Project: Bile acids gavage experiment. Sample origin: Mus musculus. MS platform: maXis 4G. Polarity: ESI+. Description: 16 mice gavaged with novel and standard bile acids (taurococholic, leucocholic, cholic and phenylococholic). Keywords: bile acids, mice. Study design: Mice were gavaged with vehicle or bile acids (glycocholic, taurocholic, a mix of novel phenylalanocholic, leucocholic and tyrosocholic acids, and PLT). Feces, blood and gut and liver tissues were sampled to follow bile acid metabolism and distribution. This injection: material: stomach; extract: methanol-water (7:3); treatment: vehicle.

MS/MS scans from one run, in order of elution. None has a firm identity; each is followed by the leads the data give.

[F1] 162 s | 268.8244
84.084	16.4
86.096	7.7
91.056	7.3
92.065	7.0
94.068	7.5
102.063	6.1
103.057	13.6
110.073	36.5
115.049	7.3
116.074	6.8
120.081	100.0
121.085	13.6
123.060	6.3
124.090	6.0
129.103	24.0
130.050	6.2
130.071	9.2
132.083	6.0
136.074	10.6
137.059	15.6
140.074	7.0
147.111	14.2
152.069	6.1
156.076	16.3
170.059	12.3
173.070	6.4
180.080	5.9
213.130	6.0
Unassigned.

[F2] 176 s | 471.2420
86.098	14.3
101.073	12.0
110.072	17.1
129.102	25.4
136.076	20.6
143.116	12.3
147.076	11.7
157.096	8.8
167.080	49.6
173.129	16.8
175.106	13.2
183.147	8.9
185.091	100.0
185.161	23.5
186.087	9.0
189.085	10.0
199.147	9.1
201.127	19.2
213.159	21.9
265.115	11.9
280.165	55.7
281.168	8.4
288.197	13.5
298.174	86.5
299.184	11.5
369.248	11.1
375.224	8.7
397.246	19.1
Precursor loses C2H2O3 to 397.246. By mass alone: 147.076 C5H11N2O3+, 136.076 C8H10NO+, 129.102 C6H13N2O+, 110.072 C5H8N3+.

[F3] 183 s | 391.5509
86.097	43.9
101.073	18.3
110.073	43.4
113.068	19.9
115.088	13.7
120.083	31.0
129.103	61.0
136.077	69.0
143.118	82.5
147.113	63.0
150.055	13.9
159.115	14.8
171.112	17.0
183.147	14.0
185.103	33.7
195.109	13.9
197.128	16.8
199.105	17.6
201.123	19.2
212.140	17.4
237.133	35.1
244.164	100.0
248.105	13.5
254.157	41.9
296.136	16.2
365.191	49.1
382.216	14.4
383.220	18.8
By mass alone: 147.113 C6H15N2O2+, 143.118 C7H15N2O+, 136.077 C8H10NO+, 86.097 C5H12N+.

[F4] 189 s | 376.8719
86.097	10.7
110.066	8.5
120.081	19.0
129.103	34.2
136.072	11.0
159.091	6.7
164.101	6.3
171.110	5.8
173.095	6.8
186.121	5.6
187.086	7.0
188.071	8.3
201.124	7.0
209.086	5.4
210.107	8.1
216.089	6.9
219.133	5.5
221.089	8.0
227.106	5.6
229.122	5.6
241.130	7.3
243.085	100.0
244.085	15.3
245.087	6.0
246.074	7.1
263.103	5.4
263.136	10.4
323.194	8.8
By mass alone: 129.103 C6H13N2O+, 120.081 C8H10N+, 86.097 C5H12N+.

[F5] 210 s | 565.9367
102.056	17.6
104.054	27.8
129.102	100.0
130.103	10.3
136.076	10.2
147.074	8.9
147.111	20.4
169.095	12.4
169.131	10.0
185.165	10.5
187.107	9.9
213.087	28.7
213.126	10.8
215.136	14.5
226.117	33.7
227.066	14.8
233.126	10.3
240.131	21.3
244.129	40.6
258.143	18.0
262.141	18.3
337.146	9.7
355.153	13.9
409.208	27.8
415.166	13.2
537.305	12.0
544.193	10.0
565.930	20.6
By mass alone: 136.076 C8H10NO+, 129.102 C6H13N2O+, 102.056 C4H8NO2+.

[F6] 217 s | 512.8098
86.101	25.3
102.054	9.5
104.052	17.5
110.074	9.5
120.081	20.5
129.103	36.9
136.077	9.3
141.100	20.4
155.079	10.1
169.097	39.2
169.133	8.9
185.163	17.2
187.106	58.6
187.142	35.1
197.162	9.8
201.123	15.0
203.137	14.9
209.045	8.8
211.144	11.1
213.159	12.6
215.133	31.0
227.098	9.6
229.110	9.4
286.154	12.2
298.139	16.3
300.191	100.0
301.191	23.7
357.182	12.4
By mass alone: 136.077 C8H10NO+, 129.103 C6H13N2O+, 120.081 C8H10N+.

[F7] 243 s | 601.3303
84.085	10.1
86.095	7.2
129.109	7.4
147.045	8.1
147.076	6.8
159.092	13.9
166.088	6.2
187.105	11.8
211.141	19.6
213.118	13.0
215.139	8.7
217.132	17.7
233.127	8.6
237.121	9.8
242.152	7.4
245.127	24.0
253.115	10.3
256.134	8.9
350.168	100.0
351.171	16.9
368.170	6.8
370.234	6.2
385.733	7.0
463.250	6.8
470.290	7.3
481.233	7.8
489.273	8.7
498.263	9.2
By mass alone: 159.092 C10H11N2+, 147.076 C5H11N2O3+.

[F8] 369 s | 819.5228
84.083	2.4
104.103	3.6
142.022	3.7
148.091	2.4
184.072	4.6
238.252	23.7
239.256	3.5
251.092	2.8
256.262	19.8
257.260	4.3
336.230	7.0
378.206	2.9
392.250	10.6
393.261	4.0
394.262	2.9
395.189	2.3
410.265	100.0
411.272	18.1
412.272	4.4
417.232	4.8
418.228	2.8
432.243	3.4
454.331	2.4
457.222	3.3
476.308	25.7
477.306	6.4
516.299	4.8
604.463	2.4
Tentatively the lipid LPE O-14:1 (C19H40NO6P, [2M+H]+). Another ion of the same compound would help confirm this.
Fragment ions: 477.306 C24H45O9+ | 336.230 C16H35NO4P+ | 257.260 C15H33N2O+

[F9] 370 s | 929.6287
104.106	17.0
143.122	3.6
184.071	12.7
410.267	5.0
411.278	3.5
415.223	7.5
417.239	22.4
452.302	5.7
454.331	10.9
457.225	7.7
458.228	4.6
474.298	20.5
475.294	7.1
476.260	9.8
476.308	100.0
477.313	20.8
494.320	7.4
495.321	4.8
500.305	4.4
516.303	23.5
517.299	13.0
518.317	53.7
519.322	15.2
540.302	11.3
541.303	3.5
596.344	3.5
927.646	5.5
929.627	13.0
Tentatively the lipid LPC O-14:0 (C22H48NO6P, [2M+Na]+). Another ion of the same compound would help confirm this.

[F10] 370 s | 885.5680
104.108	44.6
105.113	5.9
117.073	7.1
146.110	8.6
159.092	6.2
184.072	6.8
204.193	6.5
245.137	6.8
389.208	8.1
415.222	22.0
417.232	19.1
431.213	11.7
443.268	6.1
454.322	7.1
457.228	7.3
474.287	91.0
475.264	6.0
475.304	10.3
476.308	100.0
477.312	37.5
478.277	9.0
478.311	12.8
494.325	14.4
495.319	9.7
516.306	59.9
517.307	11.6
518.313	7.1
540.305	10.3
By mass alone: 159.092 C10H11N2+.

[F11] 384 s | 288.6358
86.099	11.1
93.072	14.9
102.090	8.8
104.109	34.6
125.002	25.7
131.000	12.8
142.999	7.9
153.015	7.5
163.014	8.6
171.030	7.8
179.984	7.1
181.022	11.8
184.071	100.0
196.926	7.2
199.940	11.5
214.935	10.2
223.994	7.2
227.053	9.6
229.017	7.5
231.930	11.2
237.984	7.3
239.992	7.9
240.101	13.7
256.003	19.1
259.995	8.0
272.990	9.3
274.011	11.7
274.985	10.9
No annotation.

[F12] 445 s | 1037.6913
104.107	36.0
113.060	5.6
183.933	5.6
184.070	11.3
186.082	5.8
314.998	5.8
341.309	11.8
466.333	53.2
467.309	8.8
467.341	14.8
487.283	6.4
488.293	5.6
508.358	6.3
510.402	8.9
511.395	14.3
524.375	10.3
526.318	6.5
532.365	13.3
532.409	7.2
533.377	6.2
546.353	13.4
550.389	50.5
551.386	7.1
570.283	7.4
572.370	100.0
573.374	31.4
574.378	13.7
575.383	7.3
By mass alone: 113.060 C6H9O2+, 104.107 C5H14NO+.

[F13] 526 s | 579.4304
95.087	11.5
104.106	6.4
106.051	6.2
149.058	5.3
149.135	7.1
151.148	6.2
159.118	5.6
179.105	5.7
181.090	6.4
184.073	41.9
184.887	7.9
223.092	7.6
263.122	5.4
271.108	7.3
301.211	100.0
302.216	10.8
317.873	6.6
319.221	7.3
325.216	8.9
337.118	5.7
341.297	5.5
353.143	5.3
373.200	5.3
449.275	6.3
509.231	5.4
By mass alone: 159.118 C12H15+, 151.148 C11H19+.

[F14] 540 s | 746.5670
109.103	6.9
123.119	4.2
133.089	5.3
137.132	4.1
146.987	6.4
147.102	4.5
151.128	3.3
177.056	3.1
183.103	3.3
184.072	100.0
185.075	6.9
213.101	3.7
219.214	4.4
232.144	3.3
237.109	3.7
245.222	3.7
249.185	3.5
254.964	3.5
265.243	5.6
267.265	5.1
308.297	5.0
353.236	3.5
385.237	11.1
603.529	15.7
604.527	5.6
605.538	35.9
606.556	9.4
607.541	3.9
Tentative composition C41H81NO8P+.

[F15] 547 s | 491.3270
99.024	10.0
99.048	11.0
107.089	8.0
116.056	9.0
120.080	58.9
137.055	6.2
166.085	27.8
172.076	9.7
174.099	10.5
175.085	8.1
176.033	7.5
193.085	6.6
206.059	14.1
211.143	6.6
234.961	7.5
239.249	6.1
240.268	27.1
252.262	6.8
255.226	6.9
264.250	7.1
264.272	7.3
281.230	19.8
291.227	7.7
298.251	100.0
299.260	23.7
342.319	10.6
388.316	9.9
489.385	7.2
Ion C28H47N2O3S+, likely [M+H]+ of C28H46N2O3S; structure open. Likely class: Carboxylic acids and derivatives. This scan alone may not settle the call.
Fragment ions: 299.260 C21H33N+• | 281.230 C18H33S+ | 240.268 C16H34N+ | 239.249 C15H31N2+ | 193.085 C11H13O3+ | 172.076 C11H10NO+ | 120.080 C8H10N+
Chance of each structure for C28H46N2O3S [M+H]+: CCCCCCCCCCCCCCCC1NC(C(=O)NC(Cc2ccccc2)C(=O)O)CS1 (in silico): 0.16 | other: 0.84

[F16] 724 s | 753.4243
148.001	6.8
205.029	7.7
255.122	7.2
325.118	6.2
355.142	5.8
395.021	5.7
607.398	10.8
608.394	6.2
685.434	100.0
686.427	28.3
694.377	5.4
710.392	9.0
Tentative formulas, best first: C40H62N2NaO10+ 0.12.
